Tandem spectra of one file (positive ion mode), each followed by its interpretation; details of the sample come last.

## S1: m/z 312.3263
88.0765 14 C4H10NO+
310.3089 5
312.3264 100 C20H42NO+ (precursor)
Result: Ion formula C20H42NO+; adduct and structure open. This scan alone may not settle the call. tR 8.9 min.

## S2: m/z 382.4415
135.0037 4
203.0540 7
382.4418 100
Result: Ion formula probably C26H56N+. This scan alone may not settle the call. tR 9.0 min.

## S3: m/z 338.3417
83.0858 100 C6H11+
95.0857 53 C7H11+
97.0650 65 C6H9O+
97.1013 88 C7H13+
100.0761 59 C5H10NO+
107.0854 58 C8H11+
109.1013 48 C8H13+
111.0800 62 C7H11O+
111.1170 48 C8H15+
114.0906 62 C6H12NO+
121.1010 76 C9H13+
125.0962 63 C8H13O+
128.1069 47 C7H14NO+
135.1167 83 C10H15+
139.1113 54 C9H15O+
149.1321 77 C11H17+
321.3137 51 C22H41O+ (loss of NH3)
338.3415 83 C22H44NO+ (precursor)
Result: C22H44NO+; most likely C22H43NO as [M+H]+. No structure assigned. Class: Fatty Acyls. tR 9.3 min.

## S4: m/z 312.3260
88.0765 14 C4H10NO+
135.0051 2
312.3263 100 C20H42NO+ (precursor)
Result: Ion formula C20H42NO+; adduct and structure open. This scan alone may not settle the call. tR 8.9 min.
Possible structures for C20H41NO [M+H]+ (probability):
4-hexadecylmorpholine, CCCCCCCCCCCCCCCCN1CCOCC1, p=11%
2-methyl-N,N-di(octan-4-yl)propanamide, CCCCC(CCC)N(C(=O)C(C)C)C(CCC)CCCC, p=3%
other, p=86%

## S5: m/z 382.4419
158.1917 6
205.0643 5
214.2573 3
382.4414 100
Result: Ion formula probably C26H56N+. This scan alone may not settle the call. tR 9.0 min.

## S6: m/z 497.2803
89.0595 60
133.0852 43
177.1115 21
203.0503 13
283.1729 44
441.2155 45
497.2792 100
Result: Ion formula C28H43NaO4P+; adduct and structure open. This ion alone may not settle the call. tR 8.0 min.

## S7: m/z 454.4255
71.0868 3
93.0695 5 C7H9+
121.1023 7
138.1277 57 C9H16N+
139.1271 5
166.1228 25 C10H16NO+
167.1258 4
184.1326 54 C10H18NO2+
185.1362 9
268.3003 21 C18H38N+
269.2988 6
270.3151 100 C18H40N+
271.3195 20
408.4191 31 C27H54NO+ (loss of CH2O2)
409.4236 10
413.2648 5
436.4165 26 C28H54NO2+ (loss of H2O)
437.4172 7
Result: Tentatively 10-(octadecylamino)-10-oxodecanoic acid, CCCCCCCCCCCCCCCCCCNC(=O)CCCCCCCCC(=O)O or a related isomer (C28H55NO3, [M+H]+). Class: Fatty Acyls. tR 9.3 min.
Possible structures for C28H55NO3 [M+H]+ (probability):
10-(octadecylamino)-10-oxodecanoic acid, CCCCCCCCCCCCCCCCCCNC(=O)CCCCCCCCC(=O)O, p=69%
other, p=31%

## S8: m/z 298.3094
69.0719 3
102.0897 5
116.1065 3 C6H14NO+
256.2639 36 C16H34NO+ (loss of C3H6)
257.2631 3
280.3002 3 C19H38N+ (loss of H2O)
298.3097 100 C19H40NO+ (precursor)
Result: C19H40NO+; most likely C19H39NO as [M+H]+. No structure assigned. Class: Fatty Acyls. tR 8.8 min.
Possible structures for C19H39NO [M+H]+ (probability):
Hexadecanoic acid propylamide, CCCCCCCCCCCCCCCC(=O)NCCC, p=15%
Palmitoylisopropylamide, CCCCCCCCCCCCCCCC(=O)NC(C)C, p=9%
other, p=76%

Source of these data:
Source given for the study: food metagenome
Instrument: maXis
Study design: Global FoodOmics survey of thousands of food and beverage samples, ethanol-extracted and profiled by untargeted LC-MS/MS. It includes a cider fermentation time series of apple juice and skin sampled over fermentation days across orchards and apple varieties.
Extract: methanol
Latitude and longitude as deposited: 33.07 N, 116.59 W
Time: day 8 of fermentation
Material: supernatant from fermenting juice
Method: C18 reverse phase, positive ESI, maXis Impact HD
Strain: apple variety Ribston Pippen
Data set: GFOP - Food - Plate1-26;28
Keywords: Food, Global FoodOmics, GFOP, Beverage
